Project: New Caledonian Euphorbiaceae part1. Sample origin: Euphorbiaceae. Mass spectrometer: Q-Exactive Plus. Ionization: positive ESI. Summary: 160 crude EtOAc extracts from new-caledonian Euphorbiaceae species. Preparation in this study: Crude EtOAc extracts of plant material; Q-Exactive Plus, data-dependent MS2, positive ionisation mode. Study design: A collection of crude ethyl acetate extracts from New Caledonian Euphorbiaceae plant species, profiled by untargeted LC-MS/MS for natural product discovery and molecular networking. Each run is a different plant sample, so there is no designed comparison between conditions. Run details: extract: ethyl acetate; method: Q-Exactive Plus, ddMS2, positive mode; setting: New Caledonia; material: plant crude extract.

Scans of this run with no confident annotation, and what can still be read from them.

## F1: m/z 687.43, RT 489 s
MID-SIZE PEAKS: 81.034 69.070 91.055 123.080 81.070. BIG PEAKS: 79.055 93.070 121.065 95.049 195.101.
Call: C39H60NO9+; most likely C39H56O9 as [M+NH4]+. No structure assigned. What was isolated is the M+1 isotope of that ion.

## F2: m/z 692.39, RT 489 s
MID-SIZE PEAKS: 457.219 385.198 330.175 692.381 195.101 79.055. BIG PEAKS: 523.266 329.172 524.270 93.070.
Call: Small ions: 93.070 C7H9+, 79.055 C6H7+. No confident formula. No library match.

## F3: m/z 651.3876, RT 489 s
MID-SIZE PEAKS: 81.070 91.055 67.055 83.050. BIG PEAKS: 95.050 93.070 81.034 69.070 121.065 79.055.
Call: Small ions: 121.065 C8H9O+, 95.050 C6H7O+, 93.070 C7H9+, 91.055 C7H7+, 83.050 C5H7O+, 81.070 C6H9+, 81.034 C5H5O+, 79.055 C6H7+, 69.070 C5H9+, 67.055 C5H7+. Often a marker: 91.055 (benzyl or tropylium); isomers are possible. No confident formula. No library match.

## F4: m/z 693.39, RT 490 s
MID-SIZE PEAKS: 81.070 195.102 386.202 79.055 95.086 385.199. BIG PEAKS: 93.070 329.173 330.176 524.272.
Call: Small ions: 95.086 C7H11+, 93.070 C7H9+, 81.070 C6H9+, 79.055 C6H7+. No confident formula. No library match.

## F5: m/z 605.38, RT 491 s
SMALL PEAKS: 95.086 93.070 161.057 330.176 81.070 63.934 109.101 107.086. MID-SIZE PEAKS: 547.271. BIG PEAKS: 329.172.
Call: Small ions: 109.101 C8H13+, 107.086 C8H11+, 95.086 C7H11+, 93.070 C7H9+, 81.070 C6H9+. No confident formula. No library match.

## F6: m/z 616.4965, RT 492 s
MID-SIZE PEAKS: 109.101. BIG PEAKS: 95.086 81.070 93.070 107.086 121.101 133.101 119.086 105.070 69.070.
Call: Small ions: 119.086 C9H11+, 109.101 C8H13+, 107.086 C8H11+, 105.070 C8H9+, 95.086 C7H11+, 93.070 C7H9+, 81.070 C6H9+, 69.070 C5H9+. No confident formula. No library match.

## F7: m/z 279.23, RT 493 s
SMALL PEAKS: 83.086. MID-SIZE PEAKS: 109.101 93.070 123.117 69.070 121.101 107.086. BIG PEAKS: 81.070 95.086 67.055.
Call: Small ions: 123.117 C9H15+, 83.086 C6H11+, 69.070 C5H9+, 67.055 C5H7+. No confident formula. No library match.

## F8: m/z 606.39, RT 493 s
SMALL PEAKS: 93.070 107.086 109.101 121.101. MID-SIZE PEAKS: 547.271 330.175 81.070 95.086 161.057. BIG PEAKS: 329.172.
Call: Small ions: 109.101 C8H13+, 107.086 C8H11+, 95.086 C7H11+, 93.070 C7H9+, 81.070 C6H9+. No confident formula. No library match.

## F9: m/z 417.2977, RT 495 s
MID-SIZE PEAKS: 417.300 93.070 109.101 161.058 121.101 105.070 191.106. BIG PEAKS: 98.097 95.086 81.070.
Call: Small ions: 109.101 C8H13+, 105.070 C8H9+, 98.097 C6H12N+, 95.086 C7H11+, 93.070 C7H9+, 81.070 C6H9+. No confident formula. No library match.

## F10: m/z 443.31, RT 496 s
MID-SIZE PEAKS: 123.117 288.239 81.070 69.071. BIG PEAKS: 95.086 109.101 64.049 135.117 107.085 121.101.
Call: Small ions: 123.117 C9H15+, 109.101 C8H13+, 107.085 C8H11+, 95.086 C7H11+, 81.070 C6H9+, 69.071 C5H9+. No confident formula. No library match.

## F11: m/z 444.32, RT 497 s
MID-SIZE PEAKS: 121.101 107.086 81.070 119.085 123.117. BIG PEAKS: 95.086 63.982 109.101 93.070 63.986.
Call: Small ions: 123.117 C9H15+, 119.085 C9H11+, 109.101 C8H13+, 107.086 C8H11+, 95.086 C7H11+, 93.070 C7H9+, 81.070 C6H9+. No confident formula. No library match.

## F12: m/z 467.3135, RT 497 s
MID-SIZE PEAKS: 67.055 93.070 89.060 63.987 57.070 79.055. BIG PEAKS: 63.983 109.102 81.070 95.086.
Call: Small ions: 109.102 C8H13+, 95.086 C7H11+, 93.070 C7H9+, 89.060 C4H9O2+, 81.070 C6H9+, 79.055 C6H7+, 67.055 C5H7+, 57.070 C4H9+. Often a marker: 89.060 (polyethylene glycol unit); isomers are possible. No confident formula. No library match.

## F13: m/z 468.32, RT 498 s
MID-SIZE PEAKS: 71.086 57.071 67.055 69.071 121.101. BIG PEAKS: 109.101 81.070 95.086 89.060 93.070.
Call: Small ions: 109.101 C8H13+, 95.086 C7H11+, 93.070 C7H9+, 89.060 C4H9O2+, 81.070 C6H9+, 71.086 C5H11+, 69.071 C5H9+, 67.055 C5H7+, 57.071 C4H9+. Often a marker: 89.060 (polyethylene glycol unit); isomers are possible. No confident formula. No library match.

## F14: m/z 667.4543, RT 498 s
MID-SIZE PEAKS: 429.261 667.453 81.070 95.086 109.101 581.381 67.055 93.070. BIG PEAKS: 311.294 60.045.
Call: Small ions: 109.101 C8H13+, 95.086 C7H11+, 93.070 C7H9+, 81.070 C6H9+, 67.055 C5H7+, 60.045 C2H6NO+. No confident formula. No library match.

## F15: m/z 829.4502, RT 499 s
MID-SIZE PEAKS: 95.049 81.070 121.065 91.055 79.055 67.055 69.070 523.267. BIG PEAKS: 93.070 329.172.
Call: Small ions: 121.065 C8H9O+, 95.049 C6H7O+, 93.070 C7H9+, 91.055 C7H7+, 81.070 C6H9+, 79.055 C6H7+, 69.070 C5H9+, 67.055 C5H7+. Often a marker: 91.055 (benzyl or tropylium); isomers are possible. No confident formula. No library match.
